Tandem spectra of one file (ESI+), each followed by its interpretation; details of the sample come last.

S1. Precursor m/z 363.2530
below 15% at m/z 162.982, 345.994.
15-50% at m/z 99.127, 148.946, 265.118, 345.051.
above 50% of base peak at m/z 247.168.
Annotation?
Best ion formula, uncertain: C22H35O4+. Much of the strong signal is not assigned to this ion. Observed at 17 s.

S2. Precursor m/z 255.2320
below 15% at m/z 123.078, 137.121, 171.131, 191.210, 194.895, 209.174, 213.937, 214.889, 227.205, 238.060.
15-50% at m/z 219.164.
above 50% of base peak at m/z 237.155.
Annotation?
Best ion formula, uncertain: C16H31O2+. Much of the strong signal is not assigned to this ion. Observed at 38 s.

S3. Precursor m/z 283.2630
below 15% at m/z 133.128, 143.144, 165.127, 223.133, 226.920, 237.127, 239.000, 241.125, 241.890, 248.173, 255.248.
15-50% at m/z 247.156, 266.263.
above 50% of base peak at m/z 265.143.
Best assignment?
Best ion formula, uncertain: C18H35O2+. This scan alone may not settle the call. Much of the strong signal is not assigned to this ion. Observed at 49 s.

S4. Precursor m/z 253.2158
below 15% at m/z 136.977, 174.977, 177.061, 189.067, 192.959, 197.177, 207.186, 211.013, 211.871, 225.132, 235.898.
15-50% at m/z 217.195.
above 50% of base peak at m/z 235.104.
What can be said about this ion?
Best ion formula, uncertain: C16H29O2+. Much of the strong signal is not assigned to this ion. Observed at 66 s.

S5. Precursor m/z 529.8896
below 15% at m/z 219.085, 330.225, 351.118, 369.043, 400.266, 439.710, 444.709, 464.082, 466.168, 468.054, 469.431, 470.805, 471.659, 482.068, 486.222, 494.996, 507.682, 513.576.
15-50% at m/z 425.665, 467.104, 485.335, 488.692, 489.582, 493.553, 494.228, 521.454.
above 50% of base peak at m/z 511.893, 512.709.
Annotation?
Likely inorganic or metal-containing ion. This scan alone may not settle the call. Observed at 110 s.

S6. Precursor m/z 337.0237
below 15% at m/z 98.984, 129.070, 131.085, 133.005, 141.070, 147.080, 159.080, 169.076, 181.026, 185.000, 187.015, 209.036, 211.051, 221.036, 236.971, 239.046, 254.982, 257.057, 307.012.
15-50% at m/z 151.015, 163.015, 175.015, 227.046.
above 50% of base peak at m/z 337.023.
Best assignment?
Likely calcium adduct ion: CaC13H13O8+. Observed at 169 s.

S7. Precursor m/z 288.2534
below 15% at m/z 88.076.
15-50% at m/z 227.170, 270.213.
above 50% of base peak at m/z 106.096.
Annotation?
Ion C16H34NO3+, likely [M+H]+ of C16H33NO3; structure open. Much of the strong signal is not assigned to this ion. Observed at 179 s.

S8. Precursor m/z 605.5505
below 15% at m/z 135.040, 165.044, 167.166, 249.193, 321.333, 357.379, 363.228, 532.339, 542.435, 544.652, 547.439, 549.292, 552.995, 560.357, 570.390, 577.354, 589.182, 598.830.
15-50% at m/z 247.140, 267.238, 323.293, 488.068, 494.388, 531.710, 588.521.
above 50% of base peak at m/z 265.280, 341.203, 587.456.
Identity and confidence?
Ion formula C39H73O4+; adduct and structure open. This scan alone may not settle the call. Observed at 181 s.

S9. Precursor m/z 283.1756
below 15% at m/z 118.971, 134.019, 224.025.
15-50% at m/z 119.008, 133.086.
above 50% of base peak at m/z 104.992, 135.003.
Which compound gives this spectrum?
Best ion formula, uncertain: C12H27O7+. Much of the strong signal is not assigned to this ion. Observed at 194 s.

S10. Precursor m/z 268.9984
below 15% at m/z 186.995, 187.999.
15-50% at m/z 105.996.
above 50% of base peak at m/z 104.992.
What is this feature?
Likely salt cluster ion: C6H9O6Na4+. Observed at 201 s.

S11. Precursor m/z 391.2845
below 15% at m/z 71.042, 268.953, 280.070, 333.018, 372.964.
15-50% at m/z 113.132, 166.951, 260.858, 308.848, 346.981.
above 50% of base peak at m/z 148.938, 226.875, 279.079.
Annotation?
Best ion formula, uncertain: C24H39O4+. Much of the strong signal is not assigned to this ion. Observed at 203 s.

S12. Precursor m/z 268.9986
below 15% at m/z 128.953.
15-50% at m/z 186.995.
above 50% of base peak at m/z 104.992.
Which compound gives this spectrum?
Likely salt cluster ion: C6H9O6Na4+. Observed at 243 s.

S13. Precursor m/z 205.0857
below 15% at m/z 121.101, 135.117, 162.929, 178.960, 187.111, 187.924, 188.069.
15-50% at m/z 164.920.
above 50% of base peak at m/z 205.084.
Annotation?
Likely inorganic or metal-containing ion. Observed at 288 s.

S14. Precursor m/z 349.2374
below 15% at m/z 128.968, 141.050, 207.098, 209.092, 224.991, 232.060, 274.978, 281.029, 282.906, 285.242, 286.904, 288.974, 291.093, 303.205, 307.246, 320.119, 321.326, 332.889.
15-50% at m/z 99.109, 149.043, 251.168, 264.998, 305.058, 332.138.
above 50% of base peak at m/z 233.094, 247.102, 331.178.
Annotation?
Best ion formula, uncertain: C21H33O4+. Much of the strong signal is not assigned to this ion. Observed at 293 s.

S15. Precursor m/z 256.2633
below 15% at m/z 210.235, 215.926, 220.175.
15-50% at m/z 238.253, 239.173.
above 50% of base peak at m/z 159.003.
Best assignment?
Best ion formula, uncertain: C16H34NO+. Much of the strong signal is not assigned to this ion. Observed at 319 s.

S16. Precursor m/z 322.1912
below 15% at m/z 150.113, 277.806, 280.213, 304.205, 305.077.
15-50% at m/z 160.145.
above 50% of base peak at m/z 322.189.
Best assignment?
Fragments with one fitting formula: 160.145 C7H18N3O+, 150.113 C6H16NO3+. Tentative formulas, best first: C20H24N3O+, score 0.29. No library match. Observed at 358 s.

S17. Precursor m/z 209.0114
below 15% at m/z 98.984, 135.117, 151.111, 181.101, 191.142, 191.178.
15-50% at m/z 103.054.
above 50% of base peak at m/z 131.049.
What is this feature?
No confident formula. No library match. Observed at 395 s.

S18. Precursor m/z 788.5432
below 15% at m/z 237.771, 458.287 [C20H45NO8P+], 617.455 [C34H66O7P+], 617.877.
above 50% of base peak at m/z 184.073 [C5H15NO4P+].
What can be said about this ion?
Ion C42H79NO10P+, likely [M+H]+ of C42H78NO10P; structure open. Class: Glycerophospholipids. Observed at 404 s.

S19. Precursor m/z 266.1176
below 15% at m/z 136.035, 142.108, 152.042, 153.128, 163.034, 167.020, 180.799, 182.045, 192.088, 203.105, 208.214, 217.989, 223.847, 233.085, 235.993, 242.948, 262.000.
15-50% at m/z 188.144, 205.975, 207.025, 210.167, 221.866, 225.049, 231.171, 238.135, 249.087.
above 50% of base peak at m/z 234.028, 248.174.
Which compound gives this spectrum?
Ion formula C17H16NO2+; adduct and structure open. This scan alone may not settle the call. Much of the strong signal is not assigned to this ion. Observed at 423 s.

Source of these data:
Organism: Homo sapiens
Mass spectrometer: LTQ Orbitrap Velos
Extract: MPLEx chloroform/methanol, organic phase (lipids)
Strain: Calu-3
Method: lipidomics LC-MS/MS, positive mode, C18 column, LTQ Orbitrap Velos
Treatment: pandemic H1N1 influenza virus (Cal04)
Material: cultured lung cells, lipid extract
Time: 7 h
Title: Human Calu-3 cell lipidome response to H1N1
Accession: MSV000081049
